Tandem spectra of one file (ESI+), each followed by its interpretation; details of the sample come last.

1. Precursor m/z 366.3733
strong (>30%): 88.1130 [C5H14N+] 366.3729 [C24H48NO+ (precursor)]
weak (<5%): 279.0958
ID: Tentatively N-pentylnonadec-9-enamide, CCCCCCCCCC=CCCCCCCCC(=O)NCCCCC or a related isomer (C24H47NO, [M+H]+). Elutes at 5.4 min.
Candidates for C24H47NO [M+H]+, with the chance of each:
- N-pentylnonadec-9-enamide, CCCCCCCCCC=CCCCCCCCC(=O)NCCCCC (0.16)
- not listed (0.84)

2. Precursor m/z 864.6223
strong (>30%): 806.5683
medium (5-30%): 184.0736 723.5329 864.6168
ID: Best ion formula, uncertain: C46H88NO13+. What was isolated is the M+2 isotope of that ion. Elutes at 6.1 min.

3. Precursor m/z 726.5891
strong (>30%): 546.5247 [C36H68NO2+] 708.5773 [C42H78NO7+ loss of H2O] 726.5884 [C42H80NO8+ (precursor)]
medium (5-30%): 262.2537 [C18H32N+] 528.5145 [C36H66NO+] 564.5361 [C36H70NO3+]
weak (<5%): 280.2644
ID: Tentatively the lipid HexCer 36:2;O2 (C42H79NO8, [M+H]+). Elutes at 6.3 min.

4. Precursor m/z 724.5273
strong (>30%): 361.2740 [C23H37O3+] 364.2608 [C18H39NO4P+] 724.5262 [C41H75NO7P+ (precursor)]
medium (5-30%): 484.2794 [C25H43NO6P+] 583.5084 [C39H67O3+]
weak (<5%): 203.1790 [C15H23+] 266.2827 [C18H36N+] 269.2266 279.2673 [C19H35O+] 706.5178 [C41H73NO6P+ loss of H2O]
ID: Tentatively the lipid PE O-36:5 (C41H74NO7P, [M+H]+). Elutes at 6.7 min.

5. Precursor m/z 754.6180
strong (>30%): 574.5554 [C38H72NO2+] 736.6082 [C44H82NO7+ loss of H2O] 754.6179 [C44H84NO8+ (precursor)]
medium (5-30%): 262.2530 [C18H32N+] 556.5457 [C38H70NO+] 592.5658 [C38H74NO3+]
weak (<5%): 280.2633
ID: Tentatively the lipid HexCer 38:2;O2 (C44H83NO8, [M+H]+). Elutes at 6.9 min.

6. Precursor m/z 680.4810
strong (>30%): 551.3261 [C34H48O4P+] 607.3885 [C38H56O4P+ loss of C4H11N] 663.4511 [C42H64O4P+ loss of NH3]
medium (5-30%): 439.2012 [C26H32O4P+] 495.2635 [C30H40O4P+] 664.5411 664.9388 665.3351 665.5292 665.7383 680.4789 [C42H67NO4P+ (precursor)]
weak (<5%): 383.1396 [C22H24O4P+] 661.3394 665.1545
ID: Tentatively Tris(2,4-di-tert-butylphenyl)phosphate, CC(C)(C)c1ccc(OP(=O)(Oc2ccc(C(C)(C)C)cc2C(C)(C)C)Oc2ccc(C(C)(C)C)cc2C(C)(C)C)c(C(C)(C)C)c1 (C42H63O4P, [M+NH4]+). Class: Organic phosphoric acids and derivatives. Elutes at 7.6 min.
Candidates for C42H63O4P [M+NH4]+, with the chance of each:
- Tris(2,4-di-tert-butylphenyl)phosphate, CC(C)(C)c1ccc(OP(=O)(Oc2ccc(C(C)(C)C)cc2C(C)(C)C)Oc2ccc(C(C)(C)C)cc2C(C)(C)C)c(C(C)(C)C)c1 (0.59)
- tris(3,5-ditert-butylphenyl) phosphate, CC(C)(C)c1cc(OP(=O)(Oc2cc(C(C)(C)C)cc(C(C)(C)C)c2)Oc2cc(C(C)(C)C)cc(C(C)(C)C)c2)cc(C(C)(C)C)c1 (0.04)
- not listed (0.37)

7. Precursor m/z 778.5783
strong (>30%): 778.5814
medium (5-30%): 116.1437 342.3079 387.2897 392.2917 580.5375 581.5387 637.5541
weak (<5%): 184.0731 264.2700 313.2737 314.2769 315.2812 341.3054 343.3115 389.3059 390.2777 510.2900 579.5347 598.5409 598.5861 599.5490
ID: By mass alone: 116.1437 C7H18N+. No formula scored well. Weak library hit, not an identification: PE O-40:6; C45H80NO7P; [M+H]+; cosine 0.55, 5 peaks. Elutes at 7.6 min.

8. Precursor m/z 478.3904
strong (>30%): 88.1131 [C5H14N+] 478.3887 [C29H52NO4+ (precursor)]
medium (5-30%): 88.0780 427.8292
ID: Ion formula C29H52NO4+; adduct and structure open. A better scan would help confirm this. Elutes at 8.6 min.

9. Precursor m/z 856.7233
strong (>30%): 658.6500 [C44H84NO2+] 676.6601 [C44H86NO3+] 838.7119 [C50H96NO8+ loss of H2O] 856.7202 [C50H98NO9+ (precursor)]
medium (5-30%): 264.2693 [C18H34N+] 646.6486 [C43H84NO2+]
weak (<5%): 660.6631 [C44H86NO2+] 694.6694 [C44H88NO4+]
ID: Tentatively the lipid HexCer 44:1;O3 (C50H97NO9, [M+H]+). Elutes at 8.7 min.

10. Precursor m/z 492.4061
strong (>30%): 102.1284 492.4046 [C30H54NO4+ (precursor)]
medium (5-30%): 242.2877 270.3172 [C18H40N+] 475.3081
weak (<5%): 149.0196 268.3262 363.1815 404.3870
ID: Best ion formula, uncertain: C30H54NO4+. A better scan would help confirm this. Elutes at 8.8 min.

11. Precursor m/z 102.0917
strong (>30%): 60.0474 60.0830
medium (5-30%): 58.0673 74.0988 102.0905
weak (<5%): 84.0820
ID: Best ion formula, uncertain: C5H12NO+. Elutes at 8.8 min.

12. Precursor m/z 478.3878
strong (>30%): 88.1130 [C5H14N+] 478.3914 [C29H52NO4+ (precursor)]
ID: Best ion formula, uncertain: C29H52NO4+. Elutes at 9.0 min.

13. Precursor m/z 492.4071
strong (>30%): 102.1281 [C6H16N+]
weak (<5%): 301.3350 302.3369 363.1941 419.3441 475.2933
ID: Best ion formula, uncertain: C30H54NO4+. A better scan would help confirm this. Elutes at 9.0 min.

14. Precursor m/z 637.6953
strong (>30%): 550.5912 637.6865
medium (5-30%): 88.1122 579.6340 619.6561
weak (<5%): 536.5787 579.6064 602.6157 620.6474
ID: Reads as inorganic or metal-containing ion. Elutes at 9.1 min.

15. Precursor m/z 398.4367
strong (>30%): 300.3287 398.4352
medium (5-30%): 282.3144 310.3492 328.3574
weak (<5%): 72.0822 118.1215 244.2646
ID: Ion formula C26H56NO+; adduct and structure open. A better scan would help confirm this. Elutes at 9.2 min.

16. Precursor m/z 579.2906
strong (>30%): 301.1410 [C16H22NaO4+]
medium (5-30%): 579.2933 [C32H44NaO8+ (precursor)]
ID: Best ion formula, uncertain: C32H44NaO8+. Elutes at 9.5 min.

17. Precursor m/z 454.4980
strong (>30%): 454.4985 [C30H64NO+ (precursor)]
medium (5-30%): 282.3150 [C19H40N+] 413.2688
weak (<5%): 216.2319 [C13H30NO+] 258.2760 258.2889 283.3282 284.3312 [C19H42N+] 300.3231 301.1412 339.2879 424.4900 [C29H62N+ loss of CH2O]
ID: Best ion formula, uncertain: C30H64NO+. Elutes at 9.5 min.

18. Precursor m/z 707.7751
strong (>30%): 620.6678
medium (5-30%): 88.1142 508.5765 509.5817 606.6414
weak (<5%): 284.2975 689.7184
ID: Ranked ion formulas (unconfirmed): C47H99N2O+, score 0.19. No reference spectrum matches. Elutes at 10.0 min.

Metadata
Species: Mus musculus
Sample metadata: material: sciatic nerve; treatment: high-fat diet, diet reversed to control; time: 24 weeks of age; strain: C57BL/6
Title: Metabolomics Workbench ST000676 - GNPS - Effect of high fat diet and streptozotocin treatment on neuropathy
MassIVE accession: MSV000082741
